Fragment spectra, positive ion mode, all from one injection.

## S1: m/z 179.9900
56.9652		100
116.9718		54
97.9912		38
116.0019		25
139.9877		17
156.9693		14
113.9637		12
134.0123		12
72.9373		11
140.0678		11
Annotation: Likely inorganic or metal-containing ion. Estimated probability 0.80. RT = 369 s

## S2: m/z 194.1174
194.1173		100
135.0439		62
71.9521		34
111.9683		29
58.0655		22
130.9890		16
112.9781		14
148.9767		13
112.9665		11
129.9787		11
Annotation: Ion C11H16NO2+, likely [M]+ of C11H16NO2; structure open. RT = 402 s

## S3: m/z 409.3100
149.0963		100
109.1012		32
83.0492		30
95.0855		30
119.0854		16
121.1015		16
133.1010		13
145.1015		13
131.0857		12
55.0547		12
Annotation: Tentative composition C28H41O2+. Estimated probability 0.75. RT = 386 s.
Fragment ions: 149.0963: C10H13O+; 145.1015: C11H13+; 133.1010: C10H13+; 131.0857: C10H11+; 121.1015: C9H13+; 119.0854: C9H11+; 109.1012: C8H13+; 95.0855: C7H11+; 83.0492: C5H7O+; 55.0547: C4H7+

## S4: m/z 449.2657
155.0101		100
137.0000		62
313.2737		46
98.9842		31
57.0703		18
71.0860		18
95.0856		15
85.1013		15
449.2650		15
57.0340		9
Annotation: Tentative composition C22H42O7P+. This ion alone may not settle the call. Estimated probability 0.74. RT = 384 s.
Fragment ions: 449.2650: C22H42O7P+ precursor; 313.2737: C19H37O3+; 155.0101: C3H8O5P+; 137.0000: C3H6O4P+; 98.9842: H4O4P+; 95.0856: C7H11+; 85.1013: C6H13+; 71.0860: C5H11+; 57.0703: C4H9+; 57.0340: C3H5O+

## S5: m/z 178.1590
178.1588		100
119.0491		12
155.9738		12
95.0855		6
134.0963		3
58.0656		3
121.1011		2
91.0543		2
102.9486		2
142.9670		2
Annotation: Ion formula C12H20N+; adduct and structure open. RT = 403 s

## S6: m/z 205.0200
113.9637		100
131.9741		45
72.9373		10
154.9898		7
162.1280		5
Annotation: Likely inorganic or metal-containing ion. Estimated probability 0.80. RT = 417 s

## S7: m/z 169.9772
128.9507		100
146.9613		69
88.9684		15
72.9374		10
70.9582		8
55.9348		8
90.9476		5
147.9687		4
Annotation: Likely inorganic or metal-containing ion. Estimated probability 0.80. RT = 383 s

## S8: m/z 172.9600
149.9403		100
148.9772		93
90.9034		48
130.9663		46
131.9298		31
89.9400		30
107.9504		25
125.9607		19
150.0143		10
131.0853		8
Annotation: Likely inorganic or metal-containing ion. Estimated probability 0.80. RT = 410 s

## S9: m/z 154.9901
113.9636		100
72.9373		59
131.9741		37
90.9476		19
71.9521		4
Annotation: Likely inorganic or metal-containing ion. Estimated probability 0.80. RT = 403 s

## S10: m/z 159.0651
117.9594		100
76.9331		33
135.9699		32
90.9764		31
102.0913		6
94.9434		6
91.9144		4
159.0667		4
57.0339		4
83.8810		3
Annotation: Likely inorganic or metal-containing ion. Estimated probability 0.80. RT = 417 s

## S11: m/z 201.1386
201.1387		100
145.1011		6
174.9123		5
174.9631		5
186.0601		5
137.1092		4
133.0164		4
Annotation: Tentative composition C13H17N2+. RT = 422 s

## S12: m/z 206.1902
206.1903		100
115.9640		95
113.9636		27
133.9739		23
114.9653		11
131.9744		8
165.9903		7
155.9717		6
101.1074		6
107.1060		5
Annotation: Formula: undetermined. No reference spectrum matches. RT = 414 s

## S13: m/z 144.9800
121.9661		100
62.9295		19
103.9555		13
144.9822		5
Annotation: Likely inorganic or metal-containing ion. A better scan would help confirm this. Estimated probability 0.78. RT = 437 s

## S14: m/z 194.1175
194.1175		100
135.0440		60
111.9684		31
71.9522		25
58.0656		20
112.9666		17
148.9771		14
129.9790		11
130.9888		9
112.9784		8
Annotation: Ion C11H16NO2+, likely [M]+ of C11H16NO2; structure open. RT = 434 s

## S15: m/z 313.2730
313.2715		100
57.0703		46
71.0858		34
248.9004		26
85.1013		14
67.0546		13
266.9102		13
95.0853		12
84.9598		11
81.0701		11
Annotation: Ion C19H37O3+, likely [M+H]+ of C19H36O3; structure open. A better scan would help confirm this. Estimated probability 0.76. RT = 391 s.
Fragment ions: 313.2715: C19H37O3+ precursor; 95.0853: C7H11+; 85.1013: C6H13+; 81.0701: C6H9+; 71.0858: C5H11+; 67.0546: C5H7+; 57.0703: C4H9+

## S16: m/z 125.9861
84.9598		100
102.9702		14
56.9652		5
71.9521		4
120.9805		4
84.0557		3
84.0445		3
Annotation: Likely calcium adduct ion: CaC3H4NO2+. Estimated probability 0.65. RT = 390 s

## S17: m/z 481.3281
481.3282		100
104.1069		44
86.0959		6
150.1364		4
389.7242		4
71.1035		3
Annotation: By mass alone: 104.1069 C5H14NO+, 86.0959 C5H12N+. Formula: undetermined. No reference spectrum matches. RT = 389 s

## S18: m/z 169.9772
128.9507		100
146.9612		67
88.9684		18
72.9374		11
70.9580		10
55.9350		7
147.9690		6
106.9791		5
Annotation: Likely inorganic or metal-containing ion. Estimated probability 0.80. RT = 409 s

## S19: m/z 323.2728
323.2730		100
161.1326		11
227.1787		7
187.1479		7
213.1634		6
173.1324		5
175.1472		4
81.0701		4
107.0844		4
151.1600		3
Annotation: Tentative composition C24H35+. Estimated probability 0.76. RT = 404 s.
Fragment ions: 323.2730: C24H35+ precursor; 227.1787: C17H23+ loss of C7H12; 213.1634: C16H21+; 187.1479: C14H19+; 175.1472: C13H19+; 173.1324: C13H17+; 161.1326: C12H17+; 81.0701: C6H9+
Chance of each structure for C24H34 [M+H]+: 11% Cc1c(C)c(C)c(CCc2c(C)c(C)c(C)c(C)c2C)c(C)c1C; 89% not listed

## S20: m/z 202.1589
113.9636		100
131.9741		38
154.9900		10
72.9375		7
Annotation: Likely inorganic or metal-containing ion. Estimated probability 0.80. RT = 413 s

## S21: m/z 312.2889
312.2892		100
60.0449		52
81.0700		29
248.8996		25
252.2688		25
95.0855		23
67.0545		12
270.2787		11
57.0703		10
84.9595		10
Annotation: Tentatively the lipid Cer 19:0;O2 (C19H39NO3, [M+H-H2O]+). Estimated probability 0.51. RT = 397 s.
Fragment ions: 312.2892: C19H38NO2+ precursor; 270.2787: C17H36NO+ loss of C2H2O; 252.2688: C17H34N+ loss of C2H4O2; 95.0855: C7H11+; 81.0700: C6H9+; 67.0545: C5H7+; 60.0449: C2H6NO+; 57.0703: C4H9+

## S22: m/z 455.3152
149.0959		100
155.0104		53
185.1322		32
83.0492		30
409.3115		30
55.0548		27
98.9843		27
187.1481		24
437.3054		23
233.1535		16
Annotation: Tentative composition C29H43O4+. Estimated probability 0.86. RT = 387 s.
Fragment ions: 437.3054: C29H41O3+ loss of H2O; 409.3115: C28H41O2+ loss of CH2O2; 233.1535: C15H21O2+; 187.1481: C14H19+; 185.1322: C14H17+; 149.0959: C10H13O+; 83.0492: C5H7O+; 55.0548: C4H7+
Chance of each structure for C29H42O4 [M+H]+: 11% CC1(C)CCC2(C(=O)O)CCC3C(=CC(=O)C4C3(C)CCC3C(C)(C)C(=O)CCC34C)C2C1; 4% CC1C(=O)CCC2(C)C3=CC(=O)C4C5CC(C)(C)CCC5(C(=O)O)CCC4(C)C3(C)CCC12; 85% not listed

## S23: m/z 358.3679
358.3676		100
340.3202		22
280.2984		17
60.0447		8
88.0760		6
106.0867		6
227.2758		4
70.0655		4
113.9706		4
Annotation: Ion formula C22H48NO2+; adduct and structure open. A better scan would help confirm this. Estimated probability 0.98. RT = 436 s.
Fragment ions: 358.3676: C22H48NO2+ precursor; 280.2984: C19H38N+ loss of C3H10O2; 106.0867: C4H12NO2+; 88.0760: C4H10NO+; 70.0655: C4H8N+; 60.0447: C2H6NO+
Chance of each structure for C22H44O2 [M+NH4]+: 23% behenic-acid, CCCCCCCCCCCCCCCCCCCCCC(=O)O; 77% not listed

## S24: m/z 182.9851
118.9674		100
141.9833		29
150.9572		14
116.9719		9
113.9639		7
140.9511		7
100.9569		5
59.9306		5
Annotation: Likely inorganic or metal-containing ion. Estimated probability 0.80. RT = 415 s

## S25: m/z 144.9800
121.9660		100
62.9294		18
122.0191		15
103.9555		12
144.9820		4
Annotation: Likely inorganic or metal-containing ion. Estimated probability 0.80. RT = 394 s

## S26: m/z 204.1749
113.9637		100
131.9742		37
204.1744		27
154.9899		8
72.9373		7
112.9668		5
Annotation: Tentative composition C14H22N+. The call may need more than this one scan. Some main peaks are unassigned, so the spectrum may be mixed. RT = 428 s

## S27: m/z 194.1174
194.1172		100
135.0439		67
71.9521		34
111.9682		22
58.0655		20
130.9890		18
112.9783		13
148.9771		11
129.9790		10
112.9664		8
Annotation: Ion C11H16NO2+, likely [M]+ of C11H16NO2; structure open. RT = 370 s

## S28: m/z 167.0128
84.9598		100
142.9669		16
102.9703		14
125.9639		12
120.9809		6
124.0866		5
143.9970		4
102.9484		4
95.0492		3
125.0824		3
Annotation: Likely inorganic or metal-containing ion. Estimated probability 0.80. RT = 424 s

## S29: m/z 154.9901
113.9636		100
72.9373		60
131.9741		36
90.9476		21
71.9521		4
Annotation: Likely inorganic or metal-containing ion. Estimated probability 0.80. RT = 374 s

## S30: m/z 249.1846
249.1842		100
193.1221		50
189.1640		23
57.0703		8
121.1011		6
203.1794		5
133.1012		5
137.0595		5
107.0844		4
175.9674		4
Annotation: Ion C16H25O2+, likely [M+H]+ of C16H24O2; structure open. Estimated probability 0.83. RT = 380 s.
Fragment ions: 249.1842: C16H25O2+ precursor; 203.1794: C15H23+ loss of CH2O2; 193.1221: C12H17O2+ loss of C4H8; 189.1640: C14H21+ loss of C2H4O2; 137.0595: C8H9O2+; 133.1012: C10H13+; 121.1011: C9H13+; 57.0703: C4H9+

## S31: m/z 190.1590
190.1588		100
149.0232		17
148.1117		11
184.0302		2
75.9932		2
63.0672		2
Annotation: Tentative composition C13H20N+. RT = 438 s

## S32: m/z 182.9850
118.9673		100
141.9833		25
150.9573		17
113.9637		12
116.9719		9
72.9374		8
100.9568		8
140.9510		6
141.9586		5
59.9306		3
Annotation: Likely inorganic or metal-containing ion. Estimated probability 0.80. RT = 384 s

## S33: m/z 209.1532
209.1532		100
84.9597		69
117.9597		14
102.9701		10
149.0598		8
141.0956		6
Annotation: Tentative composition C13H21O2+. RT = 372 s

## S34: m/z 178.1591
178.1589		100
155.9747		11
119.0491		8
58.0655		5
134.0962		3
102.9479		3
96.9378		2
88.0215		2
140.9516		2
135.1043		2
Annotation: Tentative composition C12H20N+. RT = 424 s

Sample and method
Species: Rattus
MS platform: Q Exactive
Study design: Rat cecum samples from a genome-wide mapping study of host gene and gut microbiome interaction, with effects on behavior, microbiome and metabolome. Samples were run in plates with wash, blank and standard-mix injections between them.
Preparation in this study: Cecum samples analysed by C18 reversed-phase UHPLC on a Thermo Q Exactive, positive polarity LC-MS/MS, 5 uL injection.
Material: cecum
Method: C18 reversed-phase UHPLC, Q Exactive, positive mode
Data set: SEED - Rat Cecum
Accession: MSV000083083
